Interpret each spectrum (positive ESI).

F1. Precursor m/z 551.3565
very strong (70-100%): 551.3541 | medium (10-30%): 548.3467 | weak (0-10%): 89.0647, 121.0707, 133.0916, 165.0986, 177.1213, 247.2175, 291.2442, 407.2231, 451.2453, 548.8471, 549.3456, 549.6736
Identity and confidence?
Ion formula probably C29H52NaO8+. This ion alone may not settle the call. Observed at 421 s.

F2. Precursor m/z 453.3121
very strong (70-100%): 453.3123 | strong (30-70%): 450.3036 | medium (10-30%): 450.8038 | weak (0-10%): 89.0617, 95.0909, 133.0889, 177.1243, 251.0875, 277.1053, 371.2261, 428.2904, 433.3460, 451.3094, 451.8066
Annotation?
Low-mass fragments fit 89.0617 C4H9O2+. No confident formula. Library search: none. Observed at 431 s.

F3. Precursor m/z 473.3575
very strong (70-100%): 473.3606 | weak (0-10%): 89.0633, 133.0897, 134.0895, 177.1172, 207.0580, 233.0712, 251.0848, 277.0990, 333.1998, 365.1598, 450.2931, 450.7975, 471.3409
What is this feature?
Ion formula probably C30H49O4+. This scan alone may not settle the call. Observed at 442 s.

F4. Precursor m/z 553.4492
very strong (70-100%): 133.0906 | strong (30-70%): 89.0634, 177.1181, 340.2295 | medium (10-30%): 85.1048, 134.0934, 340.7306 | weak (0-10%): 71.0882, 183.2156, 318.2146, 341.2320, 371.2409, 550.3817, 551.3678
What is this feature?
Ion formula probably C28H61N2O8+. This ion alone may not settle the call. Much of the strong signal is not assigned to this ion. Observed at 449 s.

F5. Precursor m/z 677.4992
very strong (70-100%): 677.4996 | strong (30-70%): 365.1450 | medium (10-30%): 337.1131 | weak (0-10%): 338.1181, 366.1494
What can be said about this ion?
Ion formula probably C40H69O8+. This ion alone may not settle the call. Observed at 464 s.

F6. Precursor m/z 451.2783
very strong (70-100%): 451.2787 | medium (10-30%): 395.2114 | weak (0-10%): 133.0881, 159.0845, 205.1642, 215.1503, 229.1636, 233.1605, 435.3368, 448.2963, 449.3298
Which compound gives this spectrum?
Ion formula probably C27H40NaO4+. This ion alone may not settle the call. Observed at 471 s.

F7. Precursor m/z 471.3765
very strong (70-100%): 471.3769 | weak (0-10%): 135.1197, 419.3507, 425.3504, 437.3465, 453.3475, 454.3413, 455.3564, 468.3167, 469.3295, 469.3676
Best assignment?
Ion formula probably C29H52NaO3+. This ion alone may not settle the call. Observed at 476 s.

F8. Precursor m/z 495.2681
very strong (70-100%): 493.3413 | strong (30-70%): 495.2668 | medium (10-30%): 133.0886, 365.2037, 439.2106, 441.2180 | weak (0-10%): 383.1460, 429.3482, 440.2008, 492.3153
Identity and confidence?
Ion formula probably C30H40O4P+. This scan alone may not settle the call. Observed at 486 s.

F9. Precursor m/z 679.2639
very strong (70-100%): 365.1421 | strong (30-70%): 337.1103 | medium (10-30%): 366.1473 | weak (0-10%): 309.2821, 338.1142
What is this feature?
Candidate ion formulas, none certain: C33H43O15+ (88% of fragment height). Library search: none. Observed at 511 s.

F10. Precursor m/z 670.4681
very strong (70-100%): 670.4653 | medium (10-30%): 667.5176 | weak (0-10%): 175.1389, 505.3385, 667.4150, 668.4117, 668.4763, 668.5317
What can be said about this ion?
Ion formula probably C38H65NNaO7+. This ion alone may not settle the call. Observed at 524 s.

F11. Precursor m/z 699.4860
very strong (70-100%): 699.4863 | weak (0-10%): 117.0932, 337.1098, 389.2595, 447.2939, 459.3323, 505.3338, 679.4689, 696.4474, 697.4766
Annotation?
Ion formula probably C38H69NO8P+. The selected precursor is its M+1 isotope peak. Observed at 537 s.

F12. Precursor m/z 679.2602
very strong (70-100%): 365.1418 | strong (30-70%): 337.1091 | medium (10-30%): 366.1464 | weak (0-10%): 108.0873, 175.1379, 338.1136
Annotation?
No confident formula. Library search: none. Observed at 537 s.

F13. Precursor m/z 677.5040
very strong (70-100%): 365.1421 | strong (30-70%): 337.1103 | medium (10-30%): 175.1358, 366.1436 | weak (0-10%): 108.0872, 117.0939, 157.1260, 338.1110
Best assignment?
Ion formula probably C37H70N2NaO7+. This scan alone may not settle the call. Observed at 540 s.

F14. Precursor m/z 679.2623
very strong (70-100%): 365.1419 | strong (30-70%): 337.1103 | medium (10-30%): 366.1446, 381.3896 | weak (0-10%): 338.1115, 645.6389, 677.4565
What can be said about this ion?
Candidate ion formulas, none certain: C33H43O15+ (65% of fragment height). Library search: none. Observed at 548 s.

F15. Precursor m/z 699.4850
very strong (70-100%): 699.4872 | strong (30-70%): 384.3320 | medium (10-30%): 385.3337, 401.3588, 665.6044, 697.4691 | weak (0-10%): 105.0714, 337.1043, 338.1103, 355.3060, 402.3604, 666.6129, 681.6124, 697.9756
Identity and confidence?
Ion formula probably C38H69NO8P+. The selected precursor is its M+1 isotope peak. Observed at 549 s.

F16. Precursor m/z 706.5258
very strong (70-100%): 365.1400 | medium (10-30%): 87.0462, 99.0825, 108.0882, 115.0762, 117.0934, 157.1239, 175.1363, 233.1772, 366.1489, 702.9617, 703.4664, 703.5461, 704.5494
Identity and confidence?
Ion formula probably C41H73NO6P+. This ion alone may not settle the call. Observed at 550 s.

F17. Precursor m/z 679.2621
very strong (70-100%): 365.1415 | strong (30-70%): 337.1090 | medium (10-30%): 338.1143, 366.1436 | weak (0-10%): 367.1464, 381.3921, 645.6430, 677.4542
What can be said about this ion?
Candidate ion formulas, none certain: C33H43O15+ (67% of fragment height). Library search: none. Observed at 550 s.

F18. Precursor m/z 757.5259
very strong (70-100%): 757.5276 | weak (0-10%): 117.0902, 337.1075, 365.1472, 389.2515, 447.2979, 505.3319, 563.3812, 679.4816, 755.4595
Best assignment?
Ion formula probably C42H75N2NaO6P+. This ion alone may not settle the call. Observed at 560 s.

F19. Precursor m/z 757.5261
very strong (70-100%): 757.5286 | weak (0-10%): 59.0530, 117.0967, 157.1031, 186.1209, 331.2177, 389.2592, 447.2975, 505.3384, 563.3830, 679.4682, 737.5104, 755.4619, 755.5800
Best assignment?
Ion formula probably C42H75N2NaO6P+. This ion alone may not settle the call. Observed at 561 s.

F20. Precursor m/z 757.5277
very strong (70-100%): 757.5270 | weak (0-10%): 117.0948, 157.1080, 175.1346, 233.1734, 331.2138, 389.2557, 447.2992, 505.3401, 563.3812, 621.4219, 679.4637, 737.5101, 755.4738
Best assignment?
Ion formula probably C42H75N2NaO6P+. This ion alone may not settle the call. Observed at 563 s.

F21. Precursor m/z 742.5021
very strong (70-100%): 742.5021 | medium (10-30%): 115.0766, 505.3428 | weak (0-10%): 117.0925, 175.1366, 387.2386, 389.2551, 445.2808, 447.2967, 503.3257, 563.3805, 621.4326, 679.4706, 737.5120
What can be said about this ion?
Candidate ion formulas, none certain: C40H73NO9P+ (91% of fragment height). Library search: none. Observed at 571 s.

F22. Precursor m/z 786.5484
very strong (70-100%): 786.5471 [C44H78NNaO7P+ (precursor)] | weak (0-10%): 117.0923 [C6H13O2+], 175.1374, 186.1194, 233.1763 [C12H25O4+], 337.1060, 389.2528, 447.3051, 503.3282, 505.3333, 563.3880, 621.4289, 679.4695, 784.5212
Best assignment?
Tentatively the lipid PC O-36:6 (C44H78NO7P, [M+Na]+). This ion alone may not settle the call. Observed at 572 s.

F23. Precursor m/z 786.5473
very strong (70-100%): 786.5475 [C44H78NNaO7P+ (precursor)] | weak (0-10%): 117.0932, 157.1056, 175.1351 [C9H19O3+], 197.1148 [C9H18NaO3+], 233.1780, 337.1097, 389.2548, 447.2973 [C25H45NaO3P+], 505.3273, 563.3821, 621.4246, 679.4730, 737.5021
Annotation?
Ion formula probably C44H78NNaO7P+. This ion alone may not settle the call. Observed at 572 s.

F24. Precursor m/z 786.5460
very strong (70-100%): 786.5482 [C44H78NNaO7P+ (precursor)] | weak (0-10%): 117.0908 [C6H13O2+], 157.1255, 175.1374, 186.1267, 233.1787, 337.1119, 389.2552, 447.2956, 505.3423, 563.3868, 621.4269, 679.4738, 737.5114
Identity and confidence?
Tentatively the lipid PC O-36:6 (C44H78NO7P, [M+Na]+). This ion alone may not settle the call. Observed at 574 s.

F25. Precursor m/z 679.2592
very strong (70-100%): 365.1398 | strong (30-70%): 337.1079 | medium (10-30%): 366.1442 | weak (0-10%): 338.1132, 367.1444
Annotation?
Candidate ion formulas, none certain: C33H43O15+ (100% of fragment height); C31H44NaO15+ (100% of fragment height). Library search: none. Observed at 580 s.

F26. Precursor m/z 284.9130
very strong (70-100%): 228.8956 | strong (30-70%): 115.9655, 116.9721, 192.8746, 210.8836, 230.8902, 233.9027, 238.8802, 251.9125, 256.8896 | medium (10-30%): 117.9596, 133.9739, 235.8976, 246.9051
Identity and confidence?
Reads as inorganic or metal-containing ion. Observed at 614 s.

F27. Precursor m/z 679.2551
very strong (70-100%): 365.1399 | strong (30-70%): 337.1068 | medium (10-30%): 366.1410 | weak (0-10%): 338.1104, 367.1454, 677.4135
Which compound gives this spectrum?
Candidate ion formulas, none certain: C40H39O10+ (91% of fragment height). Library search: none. Observed at 619 s.

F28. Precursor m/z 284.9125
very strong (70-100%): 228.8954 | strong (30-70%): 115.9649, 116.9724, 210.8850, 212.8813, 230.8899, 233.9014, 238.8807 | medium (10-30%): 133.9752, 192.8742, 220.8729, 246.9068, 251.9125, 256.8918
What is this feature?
Reads as inorganic or metal-containing ion. Observed at 644 s.

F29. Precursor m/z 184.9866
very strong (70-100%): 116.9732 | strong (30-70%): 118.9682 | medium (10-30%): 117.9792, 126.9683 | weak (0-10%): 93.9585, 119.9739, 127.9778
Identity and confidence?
Reads as inorganic or metal-containing ion. Observed at 660 s.

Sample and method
Organism or sample type: Homo sapiens
Acquired on: maXis
Preparation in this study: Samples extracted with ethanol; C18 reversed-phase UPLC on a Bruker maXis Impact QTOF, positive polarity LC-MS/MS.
Method: C18 RP-UPLC maXis Impact positive mode
Material: skin swab
Clinical group: healthy late preterm infant
